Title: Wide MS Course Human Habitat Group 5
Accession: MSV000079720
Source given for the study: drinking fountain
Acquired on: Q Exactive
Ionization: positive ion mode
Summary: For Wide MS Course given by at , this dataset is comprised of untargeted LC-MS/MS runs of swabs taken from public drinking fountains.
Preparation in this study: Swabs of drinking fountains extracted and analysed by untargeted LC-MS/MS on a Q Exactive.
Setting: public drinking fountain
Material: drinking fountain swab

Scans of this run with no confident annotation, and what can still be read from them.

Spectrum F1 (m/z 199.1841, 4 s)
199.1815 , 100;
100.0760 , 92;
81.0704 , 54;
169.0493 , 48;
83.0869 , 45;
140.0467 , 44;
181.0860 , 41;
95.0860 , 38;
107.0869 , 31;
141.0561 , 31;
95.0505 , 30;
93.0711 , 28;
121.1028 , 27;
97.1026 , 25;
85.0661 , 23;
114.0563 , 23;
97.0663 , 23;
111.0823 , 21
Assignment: No formula scored well. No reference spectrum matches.

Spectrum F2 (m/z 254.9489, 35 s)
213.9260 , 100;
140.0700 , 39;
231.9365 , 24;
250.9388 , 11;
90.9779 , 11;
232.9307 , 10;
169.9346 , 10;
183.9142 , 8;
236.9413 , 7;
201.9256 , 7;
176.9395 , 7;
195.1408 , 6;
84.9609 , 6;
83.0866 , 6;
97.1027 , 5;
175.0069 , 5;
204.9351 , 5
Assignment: Likely inorganic or metal-containing ion. Confidence 0.80.

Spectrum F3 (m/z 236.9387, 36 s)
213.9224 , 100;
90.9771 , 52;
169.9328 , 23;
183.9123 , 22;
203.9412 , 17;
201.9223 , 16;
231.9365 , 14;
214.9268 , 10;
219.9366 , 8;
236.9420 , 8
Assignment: Likely inorganic or metal-containing ion. Confidence 0.80.

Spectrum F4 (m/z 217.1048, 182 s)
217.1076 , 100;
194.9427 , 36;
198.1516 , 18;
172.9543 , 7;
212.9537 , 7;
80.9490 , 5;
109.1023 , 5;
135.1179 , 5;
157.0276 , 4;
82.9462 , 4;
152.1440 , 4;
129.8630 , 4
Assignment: No formula scored well. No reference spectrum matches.

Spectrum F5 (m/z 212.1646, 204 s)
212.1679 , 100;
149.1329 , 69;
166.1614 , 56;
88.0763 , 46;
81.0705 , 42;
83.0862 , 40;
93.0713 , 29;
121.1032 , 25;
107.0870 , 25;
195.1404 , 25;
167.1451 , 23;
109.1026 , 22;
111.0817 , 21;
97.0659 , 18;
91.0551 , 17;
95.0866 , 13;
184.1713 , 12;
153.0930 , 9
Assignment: Neutral losses: CO to 184.1713. By mass alone: 149.1329 C11H17+, 88.0763 C4H10NO+, 83.0862 C6H11+, 81.0705 C6H9+. No formula scored well. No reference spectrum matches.

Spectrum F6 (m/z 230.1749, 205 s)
212.1642 , 100 <C12H22NO2+>;
166.1592 , 20 <C11H20N+>;
149.1343 , 19;
213.1706 , 13;
83.0863 , 5 <C6H11+>;
189.1153 , 4
Assignment: Tentative composition C12H24NO3+. The call may need more than this one scan. Confidence 0.82.

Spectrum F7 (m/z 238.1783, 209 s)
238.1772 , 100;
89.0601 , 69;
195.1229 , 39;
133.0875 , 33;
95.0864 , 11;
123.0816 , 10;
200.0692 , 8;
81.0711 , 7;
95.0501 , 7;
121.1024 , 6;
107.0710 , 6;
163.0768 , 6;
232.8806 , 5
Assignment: By mass alone: 107.0710 C4H11O3+, 89.0601 C4H9O2+. No formula scored well. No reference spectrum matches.

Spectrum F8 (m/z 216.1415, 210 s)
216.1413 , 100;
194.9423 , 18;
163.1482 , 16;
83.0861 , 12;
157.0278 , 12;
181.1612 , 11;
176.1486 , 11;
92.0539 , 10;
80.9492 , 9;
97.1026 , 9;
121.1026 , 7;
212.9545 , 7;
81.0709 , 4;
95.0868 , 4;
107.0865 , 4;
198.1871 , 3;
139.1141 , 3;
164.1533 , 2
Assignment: By mass alone: 83.0861 C6H11+. No formula scored well. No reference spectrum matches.

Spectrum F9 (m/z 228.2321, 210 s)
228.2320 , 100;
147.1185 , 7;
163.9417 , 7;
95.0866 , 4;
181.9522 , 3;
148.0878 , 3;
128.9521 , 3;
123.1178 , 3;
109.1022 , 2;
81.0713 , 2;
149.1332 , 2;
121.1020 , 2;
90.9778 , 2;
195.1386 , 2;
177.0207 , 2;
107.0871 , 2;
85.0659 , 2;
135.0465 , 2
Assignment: Tentative composition C14H30NO+. Another ion of the same compound would help confirm this.

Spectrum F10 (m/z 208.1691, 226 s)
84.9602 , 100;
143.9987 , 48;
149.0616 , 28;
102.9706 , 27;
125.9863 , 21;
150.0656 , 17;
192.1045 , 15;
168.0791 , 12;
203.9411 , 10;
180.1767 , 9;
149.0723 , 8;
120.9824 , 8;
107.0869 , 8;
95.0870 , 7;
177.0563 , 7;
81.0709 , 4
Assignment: Tentative composition C13H22NO+. Another ion of the same compound would help confirm this. Some main peaks are unassigned, so the spectrum may be mixed.

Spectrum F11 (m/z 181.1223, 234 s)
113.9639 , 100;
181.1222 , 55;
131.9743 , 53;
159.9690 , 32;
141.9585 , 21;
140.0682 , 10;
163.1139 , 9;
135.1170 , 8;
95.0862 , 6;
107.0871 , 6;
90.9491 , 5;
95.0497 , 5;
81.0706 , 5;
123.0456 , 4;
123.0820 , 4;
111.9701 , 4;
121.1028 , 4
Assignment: Composition C11H17O2+; not identified further. A better scan would help confirm this. Some main peaks are unassigned, so the spectrum may be mixed.

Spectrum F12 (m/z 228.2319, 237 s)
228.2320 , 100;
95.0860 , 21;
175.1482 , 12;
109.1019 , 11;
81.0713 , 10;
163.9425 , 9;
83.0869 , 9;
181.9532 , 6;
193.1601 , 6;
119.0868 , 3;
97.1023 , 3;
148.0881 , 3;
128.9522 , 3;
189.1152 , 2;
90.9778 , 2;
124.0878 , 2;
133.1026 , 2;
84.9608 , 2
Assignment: Tentative composition C14H30NO+.

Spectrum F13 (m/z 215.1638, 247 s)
95.0859 , 100 <C7H11+>;
157.0259 , 77;
81.0705 , 73 <C6H9+>;
161.1324 , 52 <C12H17+>;
121.1028 , 45;
215.1678 , 44;
80.9491 , 34;
179.1455 , 32;
151.1502 , 30;
109.1027 , 29;
83.0865 , 17 <C6H11+>;
133.1022 , 14 <C10H13+>;
105.0713 , 13;
93.0707 , 13 <C7H9+>;
97.0656 , 12 <C6H9O+>;
176.9398 , 10;
97.1021 , 10 <C7H13+>;
135.1181 , 10 <C10H15+>
Assignment: Tentative composition C12H23O3+. The call may need more than this one scan. Confidence 0.84.

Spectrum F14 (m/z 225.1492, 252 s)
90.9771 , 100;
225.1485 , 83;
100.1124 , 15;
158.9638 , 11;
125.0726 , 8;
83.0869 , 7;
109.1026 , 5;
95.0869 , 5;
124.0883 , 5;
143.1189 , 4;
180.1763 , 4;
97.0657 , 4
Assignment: Tentative composition C13H21O3+. The call may need more than this one scan.

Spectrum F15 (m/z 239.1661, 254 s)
127.0391 , 100 <C6H7O3+>;
95.0860 , 21 <C7H11+>;
89.0601 , 19;
109.0288 , 12 <C6H5O2+>;
133.0864 , 11;
195.1253 , 10;
81.0712 , 10;
109.1026 , 9;
121.1028 , 8;
128.0437 , 8;
239.1675 , 8 <C14H23O3+ (precursor)>;
223.1717 , 6
Assignment: Tentative composition C14H23O3+. Confidence 0.84.

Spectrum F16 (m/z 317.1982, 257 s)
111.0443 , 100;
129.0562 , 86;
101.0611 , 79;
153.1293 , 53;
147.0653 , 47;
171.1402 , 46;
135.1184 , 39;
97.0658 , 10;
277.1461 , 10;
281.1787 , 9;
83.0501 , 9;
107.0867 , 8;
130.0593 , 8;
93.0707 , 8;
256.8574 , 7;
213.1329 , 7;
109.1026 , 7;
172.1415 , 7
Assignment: Neutral losses: C6H10O4 to 171.1402. By mass alone: 111.0443 C6H7O2+, 97.0658 C6H9O+, 93.0707 C7H9+. No formula scored well. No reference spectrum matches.

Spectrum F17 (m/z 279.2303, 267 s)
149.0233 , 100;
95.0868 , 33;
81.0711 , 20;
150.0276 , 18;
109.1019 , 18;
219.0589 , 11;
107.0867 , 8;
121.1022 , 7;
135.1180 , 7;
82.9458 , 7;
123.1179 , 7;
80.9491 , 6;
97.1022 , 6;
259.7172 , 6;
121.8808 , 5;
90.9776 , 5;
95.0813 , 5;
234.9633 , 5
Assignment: Tentative composition C18H31O2+. A better scan would help confirm this.

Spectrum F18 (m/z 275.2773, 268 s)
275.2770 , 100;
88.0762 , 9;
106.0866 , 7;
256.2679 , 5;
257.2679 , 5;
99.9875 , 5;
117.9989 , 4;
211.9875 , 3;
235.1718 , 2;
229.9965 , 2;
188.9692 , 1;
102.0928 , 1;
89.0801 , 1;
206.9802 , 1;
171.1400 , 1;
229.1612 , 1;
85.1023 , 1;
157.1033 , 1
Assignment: Tentative composition C16H36NO2+. The selected precursor is its M+1 isotope peak.

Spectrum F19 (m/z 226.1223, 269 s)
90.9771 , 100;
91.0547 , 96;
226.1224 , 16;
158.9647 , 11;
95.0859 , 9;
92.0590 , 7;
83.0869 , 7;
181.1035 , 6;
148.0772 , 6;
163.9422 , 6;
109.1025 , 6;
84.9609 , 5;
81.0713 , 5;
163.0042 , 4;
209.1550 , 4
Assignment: Tentative composition C15H16NO+.

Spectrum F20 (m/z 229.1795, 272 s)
95.0859 , 100 <C7H11+>;
175.1505 , 60;
83.0861 , 56 <C6H11+>;
109.1015 , 55 <C8H13+>;
229.1797 , 52 <C13H25O3+ (precursor)>;
81.0712 , 41;
148.0884 , 31;
165.1660 , 29;
193.1613 , 26;
133.1030 , 26;
135.1180 , 22 <C10H15+>;
189.1149 , 20;
97.1021 , 20 <C7H13+>;
93.0709 , 18 <C7H9+>;
119.0862 , 16 <C9H11+>;
81.0666 , 11;
123.1178 , 10 <C9H15+>;
105.0714 , 10
Assignment: Likely formula C13H24O3 ([M+H]+, ion C13H25O3+). Confidence 0.85.
Ranked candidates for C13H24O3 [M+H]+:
  12-keto tridecanoic acid, CC(=O)CCCCCCCCCCC(=O)O: 0.07
  something else: 0.93

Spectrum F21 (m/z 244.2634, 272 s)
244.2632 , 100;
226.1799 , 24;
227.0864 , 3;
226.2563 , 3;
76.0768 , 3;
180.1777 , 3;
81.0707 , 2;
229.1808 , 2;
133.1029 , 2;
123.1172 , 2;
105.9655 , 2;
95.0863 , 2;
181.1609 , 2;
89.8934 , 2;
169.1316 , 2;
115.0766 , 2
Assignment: Tentative composition C15H34NO+.

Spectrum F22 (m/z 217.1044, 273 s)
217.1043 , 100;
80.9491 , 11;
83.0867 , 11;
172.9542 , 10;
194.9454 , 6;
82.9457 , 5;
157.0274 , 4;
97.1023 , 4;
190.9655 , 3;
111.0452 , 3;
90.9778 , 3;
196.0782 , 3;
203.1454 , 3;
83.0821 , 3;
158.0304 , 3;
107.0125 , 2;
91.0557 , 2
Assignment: Likely inorganic or metal-containing ion. A better scan would help confirm this. Confidence 0.78.

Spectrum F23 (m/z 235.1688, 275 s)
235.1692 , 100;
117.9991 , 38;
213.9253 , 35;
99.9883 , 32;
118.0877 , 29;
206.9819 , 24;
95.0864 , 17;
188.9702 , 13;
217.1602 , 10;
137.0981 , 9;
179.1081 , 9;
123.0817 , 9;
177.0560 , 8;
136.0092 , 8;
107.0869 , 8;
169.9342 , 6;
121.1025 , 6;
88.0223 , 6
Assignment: Tentative composition C15H23O2+. The call may need more than this one scan.

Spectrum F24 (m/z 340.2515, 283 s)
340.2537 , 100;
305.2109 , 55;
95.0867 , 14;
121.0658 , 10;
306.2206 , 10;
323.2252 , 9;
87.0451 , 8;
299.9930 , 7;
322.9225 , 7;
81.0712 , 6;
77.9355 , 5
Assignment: Neutral losses: NH3 to 323.2252. By mass alone: 121.0658 C8H9O+. No formula scored well. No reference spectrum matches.

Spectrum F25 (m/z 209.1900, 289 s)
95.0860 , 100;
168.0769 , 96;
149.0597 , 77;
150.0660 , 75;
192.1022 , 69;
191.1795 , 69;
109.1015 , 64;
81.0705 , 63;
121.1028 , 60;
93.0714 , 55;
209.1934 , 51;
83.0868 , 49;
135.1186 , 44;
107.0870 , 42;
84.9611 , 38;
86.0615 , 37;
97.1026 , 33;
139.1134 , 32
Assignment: Composition C14H25O+; not identified further. Another ion of the same compound would help confirm this.
